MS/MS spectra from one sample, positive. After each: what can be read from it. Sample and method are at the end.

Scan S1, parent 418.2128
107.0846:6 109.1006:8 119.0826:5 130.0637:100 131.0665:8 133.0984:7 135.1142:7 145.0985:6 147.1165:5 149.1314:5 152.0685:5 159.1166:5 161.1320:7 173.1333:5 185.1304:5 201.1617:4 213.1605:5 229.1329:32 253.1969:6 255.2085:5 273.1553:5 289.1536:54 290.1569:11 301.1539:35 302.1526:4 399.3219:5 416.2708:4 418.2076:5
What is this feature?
C25H28N3O3+; most likely C25H27N3O3 as [M+H]+. No structure assigned. Confidence 0.83. Eluted at 281 s.
Peak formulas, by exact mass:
  m/z 107.0846 C8H11+
  m/z 109.1006 C8H13+
  m/z 130.0637 C9H8N+
  m/z 147.1165 C11H15+
  m/z 149.1314 C11H17+
  m/z 152.0685 C8H10NO2+
  m/z 161.1320 C12H17+
  m/z 185.1304 C14H17+
  m/z 201.1617 C15H21+
  m/z 229.1329 C14H17N2O+ loss of C11H11NO2
  m/z 289.1536 C16H21N2O3+ loss of C9H7N
  m/z 301.1539 C20H19N3+•
  m/z 302.1526 C21H20NO+ loss of C4H8N2O2
  m/z 418.2076 C25H28N3O3+ (precursor)

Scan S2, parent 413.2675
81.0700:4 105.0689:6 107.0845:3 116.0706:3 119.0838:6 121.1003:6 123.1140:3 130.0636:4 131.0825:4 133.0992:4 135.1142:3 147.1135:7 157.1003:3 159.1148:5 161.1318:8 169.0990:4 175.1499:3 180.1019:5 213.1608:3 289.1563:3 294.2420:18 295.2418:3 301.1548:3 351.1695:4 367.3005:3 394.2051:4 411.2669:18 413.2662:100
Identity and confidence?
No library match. No confident formula. Small ions: 169.0990 C13H13+, 161.1318 C12H17+, 159.1148 C12H15+, 157.1003 C12H13+, 133.0992 C10H13+, 130.0636 C9H8N+, 121.1003 C9H13+, 119.0838 C9H11+, 107.0845 C8H11+, 105.0689 C8H9+, 81.0700 C6H9+. Commonly read as 130.0636 (indole methylene), though other structures fit. Eluted at 283 s.

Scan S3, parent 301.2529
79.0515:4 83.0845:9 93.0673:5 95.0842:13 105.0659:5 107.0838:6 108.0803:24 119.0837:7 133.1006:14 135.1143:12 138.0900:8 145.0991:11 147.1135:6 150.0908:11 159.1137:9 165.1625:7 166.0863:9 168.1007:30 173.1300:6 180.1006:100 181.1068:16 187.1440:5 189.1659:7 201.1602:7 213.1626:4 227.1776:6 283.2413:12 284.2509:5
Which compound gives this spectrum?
Tentative composition C21H33O+. Some main peaks are unassigned, so the spectrum may be mixed. Eluted at 285 s.

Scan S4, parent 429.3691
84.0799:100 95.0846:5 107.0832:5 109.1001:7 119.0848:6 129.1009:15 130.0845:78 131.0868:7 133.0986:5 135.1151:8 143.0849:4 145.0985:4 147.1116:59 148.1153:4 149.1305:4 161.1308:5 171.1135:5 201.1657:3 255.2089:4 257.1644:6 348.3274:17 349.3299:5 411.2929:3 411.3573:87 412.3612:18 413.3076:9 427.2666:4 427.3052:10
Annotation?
Tentatively 6-amino-2-(12-hydroxyoctadecanoylamino)hexanoic acid, CCCCCCC(O)CCCCCCCCCCC(=O)NC(CCCCN)C(=O)O or a related isomer (C24H48N2O4, [M+H]+). Likely class: Carboxylic acids and derivatives. Confidence 0.52. Eluted at 289 s.
Structure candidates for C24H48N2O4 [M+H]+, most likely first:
  6-amino-2-(12-hydroxyoctadecanoylamino)hexanoic acid, CCCCCCC(O)CCCCCCCCCCC(=O)NC(CCCCN)C(=O)O (26%)
  CCCCCCC(O)CCCCCCCCCCC(=O)NCCCCC(N)C(=O)O (in silico) (3%)
  not listed (71%)
Peak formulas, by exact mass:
  m/z 84.0799 C5H10N+
  m/z 95.0846 C7H11+
  m/z 109.1001 C8H13+
  m/z 119.0848 C9H11+
  m/z 129.1009 C6H13N2O+
  m/z 130.0845 C6H12NO2+
  m/z 135.1151 C10H15+
  m/z 143.0849 C11H11+
  m/z 147.1116 C6H15N2O2+
  m/z 149.1305 C11H17+
  m/z 161.1308 C12H17+

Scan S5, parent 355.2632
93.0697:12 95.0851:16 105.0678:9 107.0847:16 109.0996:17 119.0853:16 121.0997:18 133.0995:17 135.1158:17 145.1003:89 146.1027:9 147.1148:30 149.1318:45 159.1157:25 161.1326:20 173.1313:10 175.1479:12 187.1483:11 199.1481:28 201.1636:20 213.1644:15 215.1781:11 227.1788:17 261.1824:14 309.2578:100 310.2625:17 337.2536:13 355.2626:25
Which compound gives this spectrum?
Composition C24H35O2+; not identified further. Possibly formed in the source. Confidence 1.00. Eluted at 291 s.
Peak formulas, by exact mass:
  m/z 93.0697 C7H9+
  m/z 95.0851 C7H11+
  m/z 107.0847 C8H11+
  m/z 109.0996 C8H13+
  m/z 119.0853 C9H11+
  m/z 121.0997 C9H13+
  m/z 133.0995 C10H13+
  m/z 135.1158 C10H15+
  m/z 145.1003 C11H13+
  m/z 147.1148 C11H15+
  m/z 149.1318 C11H17+
  m/z 159.1157 C12H15+ loss of C12H20O2
  m/z 173.1313 C13H17+ loss of C11H18O2
  m/z 215.1781 C16H23+ loss of C8H12O2
  m/z 227.1788 C17H23+ loss of C7H12O2
  m/z 261.1824 C17H25O2+ loss of C7H10
  m/z 355.2626 C24H35O2+ (precursor)

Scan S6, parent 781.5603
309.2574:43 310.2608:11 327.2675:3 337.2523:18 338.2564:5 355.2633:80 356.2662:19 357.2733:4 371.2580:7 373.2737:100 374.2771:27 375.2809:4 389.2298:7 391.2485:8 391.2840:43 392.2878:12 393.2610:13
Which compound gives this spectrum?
Composition C48H77O8+; not identified further. This ion alone may not settle the call. Eluted at 293 s.

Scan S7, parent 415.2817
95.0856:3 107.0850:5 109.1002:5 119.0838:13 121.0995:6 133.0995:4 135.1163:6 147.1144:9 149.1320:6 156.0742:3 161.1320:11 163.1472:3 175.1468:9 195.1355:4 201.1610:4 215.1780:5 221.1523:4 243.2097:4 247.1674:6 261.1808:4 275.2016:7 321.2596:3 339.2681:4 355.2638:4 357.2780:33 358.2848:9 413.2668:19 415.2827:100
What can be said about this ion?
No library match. No confident formula. Small ions: 163.1472 C12H19+, 161.1320 C12H17+, 149.1320 C11H17+, 135.1163 C10H15+, 133.0995 C10H13+, 121.0995 C9H13+, 119.0838 C9H11+, 109.1002 C8H13+, 107.0850 C8H11+, 95.0856 C7H11+. Eluted at 306 s.

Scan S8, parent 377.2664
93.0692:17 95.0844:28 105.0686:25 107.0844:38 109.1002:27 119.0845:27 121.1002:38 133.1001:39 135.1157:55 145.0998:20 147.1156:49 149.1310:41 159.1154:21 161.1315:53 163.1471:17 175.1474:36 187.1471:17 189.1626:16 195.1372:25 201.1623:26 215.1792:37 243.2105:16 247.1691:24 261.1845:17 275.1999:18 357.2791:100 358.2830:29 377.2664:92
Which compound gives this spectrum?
Tentative composition C23H37O4+. Confidence 0.79. Eluted at 309 s.
Peak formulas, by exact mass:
  m/z 93.0692 C7H9+
  m/z 95.0844 C7H11+
  m/z 105.0686 C8H9+
  m/z 107.0844 C8H11+
  m/z 109.1002 C8H13+
  m/z 119.0845 C9H11+
  m/z 121.1002 C9H13+
  m/z 133.1001 C10H13+
  m/z 135.1157 C10H15+
  m/z 145.0998 C11H13+
  m/z 147.1156 C11H15+
  m/z 149.1310 C11H17+
  m/z 159.1154 C12H15+
  m/z 161.1315 C12H17+
  m/z 163.1471 C12H19+
  m/z 175.1474 C13H19+
  m/z 187.1471 C14H19+ loss of C9H18O4
  m/z 189.1626 C14H21+ loss of C9H16O4
  m/z 195.1372 C12H19O2+ loss of C11H18O2
  m/z 201.1623 C15H21+ loss of C8H16O4
  m/z 377.2664 C23H37O4+ (precursor)

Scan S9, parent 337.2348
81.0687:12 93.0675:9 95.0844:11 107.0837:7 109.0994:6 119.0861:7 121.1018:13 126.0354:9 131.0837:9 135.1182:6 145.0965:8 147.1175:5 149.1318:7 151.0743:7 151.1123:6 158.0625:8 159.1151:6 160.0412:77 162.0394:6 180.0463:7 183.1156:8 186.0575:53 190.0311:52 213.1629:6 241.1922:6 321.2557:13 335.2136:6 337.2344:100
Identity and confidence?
Tentative composition C20H33O4+. Some main peaks are unassigned, so the spectrum may be mixed. Eluted at 313 s.

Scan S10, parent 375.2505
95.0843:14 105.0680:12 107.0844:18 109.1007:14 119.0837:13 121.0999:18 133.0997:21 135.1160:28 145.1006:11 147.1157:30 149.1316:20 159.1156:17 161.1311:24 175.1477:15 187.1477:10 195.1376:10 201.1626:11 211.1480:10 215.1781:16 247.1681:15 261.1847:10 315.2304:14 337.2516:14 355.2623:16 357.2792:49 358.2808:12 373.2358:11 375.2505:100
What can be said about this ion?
Tentative composition C23H35O4+. Confidence 0.78. Eluted at 315 s.
Peak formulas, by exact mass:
  m/z 95.0843 C7H11+
  m/z 107.0844 C8H11+
  m/z 109.1007 C8H13+
  m/z 119.0837 C9H11+
  m/z 121.0999 C9H13+
  m/z 133.0997 C10H13+
  m/z 135.1160 C10H15+
  m/z 145.1006 C11H13+
  m/z 147.1157 C11H15+
  m/z 149.1316 C11H17+
  m/z 159.1156 C12H15+
  m/z 161.1311 C12H17+
  m/z 175.1477 C13H19+
  m/z 201.1626 C15H21+ loss of C8H14O4
  m/z 215.1781 C16H23+ loss of C7H12O4
  m/z 247.1681 C16H23O2+ loss of C7H12O2
  m/z 315.2304 C21H31O2+ loss of C2H4O2
  m/z 375.2505 C23H35O4+ (precursor)

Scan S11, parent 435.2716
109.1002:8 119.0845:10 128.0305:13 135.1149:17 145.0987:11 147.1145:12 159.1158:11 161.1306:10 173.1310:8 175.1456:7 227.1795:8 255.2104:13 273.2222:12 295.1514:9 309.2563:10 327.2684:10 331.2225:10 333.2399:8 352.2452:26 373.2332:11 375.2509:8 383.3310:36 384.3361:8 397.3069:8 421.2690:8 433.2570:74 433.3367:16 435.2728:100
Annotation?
Tentative composition C25H39O6+. A better scan would help confirm this. Eluted at 318 s.

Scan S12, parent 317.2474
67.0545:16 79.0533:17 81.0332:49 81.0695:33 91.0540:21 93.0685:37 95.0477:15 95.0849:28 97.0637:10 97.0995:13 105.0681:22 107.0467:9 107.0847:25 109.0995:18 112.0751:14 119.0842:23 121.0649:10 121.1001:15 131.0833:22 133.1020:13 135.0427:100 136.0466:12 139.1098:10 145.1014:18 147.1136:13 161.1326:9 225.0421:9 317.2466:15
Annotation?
Composition C21H33O2+; not identified further. A better scan would help confirm this. Confidence 0.97. Eluted at 319 s.
Structure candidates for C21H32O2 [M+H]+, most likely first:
  CCCCCC(=O)C=CC=CCCCCCCCc1ccco1 (in silico) (10%)
  not listed (90%)
Peak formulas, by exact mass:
  m/z 67.0545 C5H7+
  m/z 79.0533 C6H7+
  m/z 81.0332 C5H5O+
  m/z 81.0695 C6H9+
  m/z 91.0540 C7H7+
  m/z 93.0685 C7H9+
  m/z 95.0477 C6H7O+
  m/z 95.0849 C7H11+
  m/z 97.0637 C6H9O+
  m/z 97.0995 C7H13+
  m/z 105.0681 C8H9+
  m/z 107.0847 C8H11+
  m/z 109.0995 C8H13+
  m/z 119.0842 C9H11+ loss of C12H22O2
  m/z 121.1001 C9H13+ loss of C12H20O2
  m/z 135.0427 C8H7O2+ loss of C13H26
  m/z 139.1098 C9H15O+ loss of C12H18O
  m/z 317.2466 C21H33O2+ (precursor)

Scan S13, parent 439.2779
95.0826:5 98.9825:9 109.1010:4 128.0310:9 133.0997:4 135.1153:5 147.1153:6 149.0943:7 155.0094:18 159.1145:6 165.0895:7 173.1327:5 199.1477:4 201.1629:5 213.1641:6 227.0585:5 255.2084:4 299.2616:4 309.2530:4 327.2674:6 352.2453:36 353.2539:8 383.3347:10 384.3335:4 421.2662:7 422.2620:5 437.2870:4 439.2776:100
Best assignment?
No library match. No confident formula. Losses from the precursor: H2O to 421.2662. Small ions: 147.1153 C11H15+, 135.1153 C10H15+, 133.0997 C10H13+, 109.1010 C8H13+. Eluted at 321 s.

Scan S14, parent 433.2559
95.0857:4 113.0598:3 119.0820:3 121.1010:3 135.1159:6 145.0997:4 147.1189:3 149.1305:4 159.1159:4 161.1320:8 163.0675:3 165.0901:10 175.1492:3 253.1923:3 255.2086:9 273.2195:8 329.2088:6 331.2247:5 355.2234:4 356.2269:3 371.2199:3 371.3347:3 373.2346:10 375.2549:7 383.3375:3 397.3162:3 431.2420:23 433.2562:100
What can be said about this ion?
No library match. No confident formula. Losses from the precursor: C6H12O6 to 253.1923. Small ions: 161.1320 C12H17+, 159.1159 C12H15+, 149.1305 C11H17+, 145.0997 C11H13+, 135.1159 C10H15+, 121.1010 C9H13+. Eluted at 324 s.

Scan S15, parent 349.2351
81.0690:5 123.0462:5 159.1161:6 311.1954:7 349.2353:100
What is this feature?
Tentative composition C21H33O4+. A better scan would help confirm this. Eluted at 330 s.

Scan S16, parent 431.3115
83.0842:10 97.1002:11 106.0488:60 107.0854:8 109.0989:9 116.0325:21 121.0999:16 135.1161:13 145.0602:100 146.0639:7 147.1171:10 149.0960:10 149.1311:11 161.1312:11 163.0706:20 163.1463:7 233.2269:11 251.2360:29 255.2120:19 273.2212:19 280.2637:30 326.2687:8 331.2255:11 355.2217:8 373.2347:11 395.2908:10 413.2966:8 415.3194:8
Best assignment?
Tentatively N-3-hydroxy-13-methyl-hexadecanoyl glycyl-serine, CC(C)CCCCCCCCCCCC(O)CC(=O)NCC(=O)NC(CO)C(=O)O or a related isomer (C22H42N2O6, [M+H]+). Likely class: Carboxylic acids and derivatives. Confidence 0.61. Eluted at 334 s.
Structure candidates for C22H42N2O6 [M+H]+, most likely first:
  N-3-hydroxy-13-methyl-hexadecanoyl glycyl-serine, CC(C)CCCCCCCCCCCC(O)CC(=O)NCC(=O)NC(CO)C(=O)O (61%)
  CCCCCCCCCCCCCCC(O)CC(=O)NCC(=O)NC(CO)C(=O)O (in silico) (4%)
  not listed (35%)
Peak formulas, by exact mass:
  m/z 83.0842 C6H11+
  m/z 97.1002 C7H13+
  m/z 106.0488 C3H8NO3+
  m/z 107.0854 C8H11+
  m/z 116.0325 C4H6NO3+
  m/z 121.0999 C9H13+
  m/z 135.1161 C10H15+
  m/z 145.0602 C5H9N2O3+
  m/z 149.1311 C11H17+
  m/z 161.1312 C12H17+
  m/z 163.0706 C5H11N2O4+
  m/z 163.1463 C12H19+
  m/z 251.2360 C17H31O+ loss of C5H12N2O5
  m/z 331.2255 C21H31O3+ loss of CH12N2O3
  m/z 413.2966 C22H41N2O5+ loss of H2O

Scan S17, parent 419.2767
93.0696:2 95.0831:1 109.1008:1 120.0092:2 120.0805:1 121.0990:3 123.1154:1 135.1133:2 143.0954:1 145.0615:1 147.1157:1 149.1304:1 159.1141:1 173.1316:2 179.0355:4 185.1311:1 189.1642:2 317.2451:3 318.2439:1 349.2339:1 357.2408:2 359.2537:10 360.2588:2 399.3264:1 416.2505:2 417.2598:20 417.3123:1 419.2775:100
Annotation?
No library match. Candidate ion formulas, none certain: C25H39O5+ (58% of fragment height). Losses from the precursor: C2H4O2 to 359.2537. Small ions: 173.1316 C13H17+, 149.1304 C11H17+, 147.1157 C11H15+, 123.1154 C9H15+, 109.1008 C8H13+, 93.0696 C7H9+. Eluted at 336 s.

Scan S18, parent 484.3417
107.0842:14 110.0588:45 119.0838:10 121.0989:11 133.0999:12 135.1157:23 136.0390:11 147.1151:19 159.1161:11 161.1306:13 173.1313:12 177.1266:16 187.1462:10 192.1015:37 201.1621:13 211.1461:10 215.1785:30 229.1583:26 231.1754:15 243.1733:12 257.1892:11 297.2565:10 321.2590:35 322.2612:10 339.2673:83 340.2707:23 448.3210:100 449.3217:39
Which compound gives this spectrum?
C30H46NO4+; most likely C30H45NO4 as [M+H]+. No structure assigned. Likely class: Steroids and steroid derivatives. Confidence 0.98. Eluted at 337 s.
Structure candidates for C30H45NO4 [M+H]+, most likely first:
  CC(CCC(=O)Nc1ccccc1O)C1CCC2C3CCC4CC(O)CCC4(C)C3CC(O)C12C (in silico) (13%)
  not listed (87%)
Peak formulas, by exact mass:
  m/z 107.0842 C8H11+
  m/z 110.0588 C6H8NO+
  m/z 119.0838 C9H11+
  m/z 133.0999 C10H13+
  m/z 135.1157 C10H15+
  m/z 136.0390 C7H6NO2+
  m/z 147.1151 C11H15+
  m/z 159.1161 C12H15+
  m/z 161.1306 C12H17+
  m/z 173.1313 C13H17+
  m/z 177.1266 C12H17O+
  m/z 187.1462 C14H19+
  m/z 201.1621 C15H21+
  m/z 211.1461 C16H19+
  m/z 215.1785 C16H23+
  m/z 243.1733 C17H23O+
  m/z 257.1892 C18H25O+
  m/z 297.2565 C22H33+ loss of C8H13NO4
  m/z 339.2673 C24H35O+ loss of C6H11NO3

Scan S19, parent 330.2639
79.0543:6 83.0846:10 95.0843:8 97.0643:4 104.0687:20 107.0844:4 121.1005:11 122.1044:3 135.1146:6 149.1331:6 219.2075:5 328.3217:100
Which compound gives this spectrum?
Tentative composition C18H36NO4+. The call may need more than this one scan. Some main peaks are unassigned, so the spectrum may be mixed. Eluted at 342 s.

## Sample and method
Sample origin: Homo sapiens
Mass spectrometer: maXis
Material: homogenized human fecal material
Method: positive polarity, maXis Q-TOF
Project: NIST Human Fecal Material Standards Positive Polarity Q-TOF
